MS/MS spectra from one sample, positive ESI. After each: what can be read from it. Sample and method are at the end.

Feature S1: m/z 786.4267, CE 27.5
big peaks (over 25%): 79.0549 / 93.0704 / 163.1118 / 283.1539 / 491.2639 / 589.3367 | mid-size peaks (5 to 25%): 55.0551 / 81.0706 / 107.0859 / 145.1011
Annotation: Tentatively the lipid MGDG 30:7;O5 (C39H60O15, [M+NH4]+). Estimated probability 0.50.
Fragment ions: 55.0551: C4H7+; 79.0549: C6H7+; 81.0706: C6H9+; 93.0704: C7H9+; 107.0859: C8H11+; 145.1011: C11H13+; 163.1118: C11H15O+; 283.1539: C15H23O5+; 491.2639: C27H39O8+; 589.3367: C33H49O9+

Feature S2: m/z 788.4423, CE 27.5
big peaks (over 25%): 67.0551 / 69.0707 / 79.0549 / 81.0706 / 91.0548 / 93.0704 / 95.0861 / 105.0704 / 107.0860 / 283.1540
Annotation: Fragments with one fitting formula: 107.0860 C8H11+, 105.0704 C8H9+, 95.0861 C7H11+, 93.0704 C7H9+, 91.0548 C7H7+, 81.0706 C6H9+, 79.0549 C6H7+. Possible markers: 91.0548 (benzyl or tropylium). Formula: undetermined. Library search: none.

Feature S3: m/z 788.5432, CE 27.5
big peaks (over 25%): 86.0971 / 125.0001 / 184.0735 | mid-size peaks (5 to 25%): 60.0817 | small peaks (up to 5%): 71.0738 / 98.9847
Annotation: Probably PS 36:2, C42H78NO10P, as [M+H]+. Estimated probability 0.84.
Fragment ions: 60.0817: C3H10N+; 86.0971: C5H12N+; 98.9847: H4O4P+; 125.0001: C2H6O4P+; 184.0735: C5H15NO4P+

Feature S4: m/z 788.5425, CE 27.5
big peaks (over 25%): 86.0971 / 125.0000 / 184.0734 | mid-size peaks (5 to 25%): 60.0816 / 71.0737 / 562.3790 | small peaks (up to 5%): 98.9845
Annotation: Probably PS 36:2, C42H78NO10P, as [M+H]+. Estimated probability 0.83.
Fragment ions: 60.0816: C3H10N+; 86.0971: C5H12N+; 98.9845: H4O4P+; 125.0000: C2H6O4P+; 184.0734: C5H15NO4P+

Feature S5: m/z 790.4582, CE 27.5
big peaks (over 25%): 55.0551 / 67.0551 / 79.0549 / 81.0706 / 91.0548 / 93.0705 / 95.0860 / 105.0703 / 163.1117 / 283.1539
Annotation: Fragments with one fitting formula: 105.0703 C8H9+, 95.0860 C7H11+, 93.0705 C7H9+, 91.0548 C7H7+, 81.0706 C6H9+, 79.0549 C6H7+. Possible markers: 91.0548 (benzyl or tropylium). Formula: undetermined. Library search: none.

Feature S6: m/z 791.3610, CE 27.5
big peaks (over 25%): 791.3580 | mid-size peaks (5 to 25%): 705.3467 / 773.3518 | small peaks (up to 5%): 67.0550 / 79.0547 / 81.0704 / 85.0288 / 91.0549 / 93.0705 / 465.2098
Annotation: Losses from the precursor: H2O to 773.3518. Fragments with one fitting formula: 93.0705 C7H9+, 91.0549 C7H7+, 85.0288 C4H5O2+, 81.0704 C6H9+, 79.0547 C6H7+. Possible markers: 91.0549 (benzyl or tropylium). Formula: undetermined. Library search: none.

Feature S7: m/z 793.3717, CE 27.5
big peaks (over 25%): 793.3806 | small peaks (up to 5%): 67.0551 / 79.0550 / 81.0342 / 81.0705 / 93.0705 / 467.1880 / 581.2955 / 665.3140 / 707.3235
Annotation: Fragments with one fitting formula: 93.0705 C7H9+, 81.0705 C6H9+, 81.0342 C5H5O+, 79.0550 C6H7+. Formula: undetermined. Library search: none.

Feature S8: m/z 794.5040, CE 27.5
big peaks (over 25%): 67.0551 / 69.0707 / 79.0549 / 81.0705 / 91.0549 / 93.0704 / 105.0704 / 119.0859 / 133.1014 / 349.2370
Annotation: Fragments with one fitting formula: 133.1014 C10H13+, 119.0859 C9H11+, 105.0704 C8H9+, 93.0704 C7H9+, 91.0549 C7H7+, 81.0705 C6H9+, 79.0549 C6H7+. Possible markers: 91.0549 (benzyl or tropylium). Formula: undetermined. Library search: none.

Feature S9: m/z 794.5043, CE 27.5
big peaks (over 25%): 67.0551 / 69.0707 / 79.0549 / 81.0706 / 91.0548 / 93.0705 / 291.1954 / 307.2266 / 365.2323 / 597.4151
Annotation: C43H72NO12+; most likely C43H68O12 as [M+NH4]+. No structure assigned. Estimated probability 0.90.
Fragment ions: 67.0551: C5H7+; 69.0707: C5H9+; 79.0549: C6H7+; 81.0706: C6H9+; 91.0548: C7H7+; 93.0705: C7H9+; 291.1954: C18H27O3+; 307.2266: C19H31O3+; 365.2323: C21H33O5+; 597.4151: C37H57O6+

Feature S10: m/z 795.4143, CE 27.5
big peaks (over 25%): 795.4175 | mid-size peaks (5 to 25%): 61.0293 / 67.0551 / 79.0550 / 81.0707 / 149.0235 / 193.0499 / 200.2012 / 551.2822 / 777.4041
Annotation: Losses from the precursor: H2O to 777.4041. Fragments with one fitting formula: 79.0550 C6H7+. Formula: undetermined. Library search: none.

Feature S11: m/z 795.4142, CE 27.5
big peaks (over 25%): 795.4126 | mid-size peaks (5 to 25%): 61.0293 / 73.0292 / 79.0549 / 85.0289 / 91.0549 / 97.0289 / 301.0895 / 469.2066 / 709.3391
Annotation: Fragments with one fitting formula: 97.0289 C5H5O2+, 91.0549 C7H7+, 85.0289 C4H5O2+, 79.0549 C6H7+, 73.0292 C3H5O2+. Possible markers: 91.0549 (benzyl or tropylium). Formula: undetermined. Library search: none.

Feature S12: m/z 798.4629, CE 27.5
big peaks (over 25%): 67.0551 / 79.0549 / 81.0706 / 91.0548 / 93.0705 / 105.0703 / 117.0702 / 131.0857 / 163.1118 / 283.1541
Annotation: C41H68NO14+; most likely C41H64O14 as [M+NH4]+. No structure assigned. Estimated probability 0.75.
Fragment ions: 67.0551: C5H7+; 79.0549: C6H7+; 81.0706: C6H9+; 91.0548: C7H7+; 93.0705: C7H9+; 105.0703: C8H9+; 117.0702: C9H9+; 131.0857: C10H11+; 163.1118: C11H15O+; 283.1541: C15H23O5+

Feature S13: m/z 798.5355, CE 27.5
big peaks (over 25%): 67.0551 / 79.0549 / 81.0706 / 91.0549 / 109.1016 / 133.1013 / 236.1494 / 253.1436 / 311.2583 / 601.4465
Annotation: Fragments with one fitting formula: 133.1013 C10H13+, 109.1016 C8H13+, 91.0549 C7H7+, 81.0706 C6H9+, 79.0549 C6H7+. Possible markers: 91.0549 (benzyl or tropylium). Formula: undetermined. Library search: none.

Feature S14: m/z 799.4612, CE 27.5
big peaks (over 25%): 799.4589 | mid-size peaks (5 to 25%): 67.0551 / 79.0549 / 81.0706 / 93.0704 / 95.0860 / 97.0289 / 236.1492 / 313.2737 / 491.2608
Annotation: Fragments with one fitting formula: 97.0289 C5H5O2+, 95.0860 C7H11+, 93.0704 C7H9+, 81.0706 C6H9+, 79.0549 C6H7+. Formula: undetermined. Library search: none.

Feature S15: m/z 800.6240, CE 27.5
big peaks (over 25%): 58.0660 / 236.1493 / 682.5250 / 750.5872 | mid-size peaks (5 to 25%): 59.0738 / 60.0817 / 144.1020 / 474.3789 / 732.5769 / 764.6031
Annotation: Fragments with one fitting formula: 144.1020 C7H14NO2+. Formula: undetermined. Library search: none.

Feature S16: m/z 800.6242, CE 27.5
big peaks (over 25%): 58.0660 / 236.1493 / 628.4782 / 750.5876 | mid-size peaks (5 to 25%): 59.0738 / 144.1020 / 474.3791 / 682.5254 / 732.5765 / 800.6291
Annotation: Fragments with one fitting formula: 144.1020 C7H14NO2+. Formula: undetermined. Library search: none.

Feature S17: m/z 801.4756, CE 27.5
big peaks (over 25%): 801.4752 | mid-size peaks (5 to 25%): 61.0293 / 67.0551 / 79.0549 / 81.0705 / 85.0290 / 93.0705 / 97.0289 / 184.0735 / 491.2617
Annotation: Fragments with one fitting formula: 97.0289 C5H5O2+, 93.0705 C7H9+, 85.0290 C4H5O2+, 81.0705 C6H9+, 79.0549 C6H7+. Formula: undetermined. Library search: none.

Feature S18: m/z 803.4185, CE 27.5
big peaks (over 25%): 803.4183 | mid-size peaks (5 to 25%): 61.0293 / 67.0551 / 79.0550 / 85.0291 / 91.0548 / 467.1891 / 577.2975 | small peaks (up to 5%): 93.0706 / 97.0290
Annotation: Fragments with one fitting formula: 97.0290 C5H5O2+, 93.0706 C7H9+, 91.0548 C7H7+, 85.0291 C4H5O2+, 79.0550 C6H7+. Possible markers: 91.0548 (benzyl or tropylium). Formula: undetermined. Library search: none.

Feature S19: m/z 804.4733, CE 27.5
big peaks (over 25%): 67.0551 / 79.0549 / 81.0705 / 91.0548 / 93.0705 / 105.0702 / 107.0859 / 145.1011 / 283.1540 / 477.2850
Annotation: Fragments with one fitting formula: 145.1011 C11H13+, 107.0859 C8H11+, 105.0702 C8H9+, 93.0705 C7H9+, 91.0548 C7H7+, 81.0705 C6H9+, 79.0549 C6H7+. Possible markers: 91.0548 (benzyl or tropylium). Formula: undetermined. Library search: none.

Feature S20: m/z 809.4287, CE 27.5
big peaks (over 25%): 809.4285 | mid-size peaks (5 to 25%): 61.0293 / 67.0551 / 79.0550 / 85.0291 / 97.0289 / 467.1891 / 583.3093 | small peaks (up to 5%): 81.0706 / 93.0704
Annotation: Fragments with one fitting formula: 97.0289 C5H5O2+, 93.0704 C7H9+, 85.0291 C4H5O2+, 81.0706 C6H9+, 79.0550 C6H7+. Formula: undetermined. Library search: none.

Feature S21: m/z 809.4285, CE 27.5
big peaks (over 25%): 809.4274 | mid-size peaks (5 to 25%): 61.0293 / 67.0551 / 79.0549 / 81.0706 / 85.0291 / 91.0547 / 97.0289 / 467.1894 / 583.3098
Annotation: Fragments with one fitting formula: 97.0289 C5H5O2+, 91.0547 C7H7+, 85.0291 C4H5O2+, 81.0706 C6H9+, 79.0549 C6H7+. Possible markers: 91.0547 (benzyl or tropylium). Formula: undetermined. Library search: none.

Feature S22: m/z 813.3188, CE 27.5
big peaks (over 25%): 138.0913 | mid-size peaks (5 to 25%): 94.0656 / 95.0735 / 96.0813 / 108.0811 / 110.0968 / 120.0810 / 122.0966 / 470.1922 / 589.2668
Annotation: Fragments with one fitting formula: 138.0913 C8H12NO+, 122.0966 C8H12N+, 120.0810 C8H10N+, 110.0968 C7H12N+, 108.0811 C7H10N+, 96.0813 C6H10N+, 94.0656 C6H8N+. Possible markers: 120.0810 (phenylalanine immonium). Formula: undetermined. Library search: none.

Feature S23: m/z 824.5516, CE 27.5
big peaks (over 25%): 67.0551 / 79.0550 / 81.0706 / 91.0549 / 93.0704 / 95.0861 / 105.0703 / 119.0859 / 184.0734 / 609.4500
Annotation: Fragments with one fitting formula: 119.0859 C9H11+, 105.0703 C8H9+, 95.0861 C7H11+, 93.0704 C7H9+, 91.0549 C7H7+, 81.0706 C6H9+, 79.0550 C6H7+. Possible markers: 91.0549 (benzyl or tropylium). Formula: undetermined. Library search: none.

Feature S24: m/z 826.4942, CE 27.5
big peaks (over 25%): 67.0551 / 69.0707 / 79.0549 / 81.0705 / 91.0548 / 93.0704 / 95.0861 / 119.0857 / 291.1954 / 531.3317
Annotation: C43H72NO14+; most likely C43H68O14 as [M+NH4]+. No structure assigned. Estimated probability 0.80.
Fragment ions: 67.0551: C5H7+; 69.0707: C5H9+; 79.0549: C6H7+; 81.0705: C6H9+; 91.0548: C7H7+; 93.0704: C7H9+; 95.0861: C7H11+; 119.0857: C9H11+; 291.1954: C18H27O3+; 531.3317: C31H47O7+

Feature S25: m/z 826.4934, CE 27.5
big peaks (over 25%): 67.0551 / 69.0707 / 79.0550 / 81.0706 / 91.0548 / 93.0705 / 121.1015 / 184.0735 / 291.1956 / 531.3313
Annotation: Fragments with one fitting formula: 121.1015 C9H13+, 93.0705 C7H9+, 91.0548 C7H7+, 81.0706 C6H9+, 79.0550 C6H7+. Possible markers: 91.0548 (benzyl or tropylium). Formula: undetermined. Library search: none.

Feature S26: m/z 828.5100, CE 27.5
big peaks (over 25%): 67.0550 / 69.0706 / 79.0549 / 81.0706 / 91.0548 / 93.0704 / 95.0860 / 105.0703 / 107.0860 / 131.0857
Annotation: Fragments with one fitting formula: 131.0857 C10H11+, 107.0860 C8H11+, 105.0703 C8H9+, 95.0860 C7H11+, 93.0704 C7H9+, 91.0548 C7H7+, 81.0706 C6H9+, 79.0549 C6H7+. Possible markers: 91.0548 (benzyl or tropylium). Formula: undetermined. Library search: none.

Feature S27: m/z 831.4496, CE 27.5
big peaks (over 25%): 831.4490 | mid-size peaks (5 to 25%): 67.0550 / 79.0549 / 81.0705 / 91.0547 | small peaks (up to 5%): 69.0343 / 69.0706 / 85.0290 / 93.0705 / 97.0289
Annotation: Fragments with one fitting formula: 97.0289 C5H5O2+, 93.0705 C7H9+, 91.0547 C7H7+, 85.0290 C4H5O2+, 81.0705 C6H9+, 79.0549 C6H7+. Possible markers: 91.0547 (benzyl or tropylium). Formula: undetermined. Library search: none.

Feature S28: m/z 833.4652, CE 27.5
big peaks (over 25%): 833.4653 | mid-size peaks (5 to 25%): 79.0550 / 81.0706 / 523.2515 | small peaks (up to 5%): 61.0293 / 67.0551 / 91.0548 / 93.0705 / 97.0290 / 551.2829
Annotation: Fragments with one fitting formula: 97.0290 C5H5O2+, 93.0705 C7H9+, 91.0548 C7H7+, 81.0706 C6H9+, 79.0550 C6H7+. Possible markers: 91.0548 (benzyl or tropylium). Formula: undetermined. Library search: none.

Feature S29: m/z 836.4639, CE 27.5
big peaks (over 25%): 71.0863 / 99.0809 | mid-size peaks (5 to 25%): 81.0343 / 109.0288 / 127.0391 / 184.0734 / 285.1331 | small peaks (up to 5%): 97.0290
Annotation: Fragments with one fitting formula: 127.0391 C6H7O3+, 109.0288 C6H5O2+, 99.0809 C6H11O+, 81.0343 C5H5O+. Formula: undetermined. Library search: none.

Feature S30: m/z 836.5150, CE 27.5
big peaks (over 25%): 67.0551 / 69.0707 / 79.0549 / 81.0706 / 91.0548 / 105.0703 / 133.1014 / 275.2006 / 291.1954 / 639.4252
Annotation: C45H74NO13+; most likely C45H70O13 as [M+NH4]+. No structure assigned. Estimated probability 0.87.
Fragment ions: 67.0551: C5H7+; 69.0707: C5H9+; 79.0549: C6H7+; 81.0706: C6H9+; 91.0548: C7H7+; 105.0703: C8H9+; 133.1014: C10H13+; 275.2006: C18H27O2+; 291.1954: C18H27O3+; 639.4252: C39H59O7+

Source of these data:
Source given for the study: Lygodium japonicum
Acquired on: Q Exactive
Title: Reference metabolome of Lygodium japonicum, several tissues, redundant spectra removed
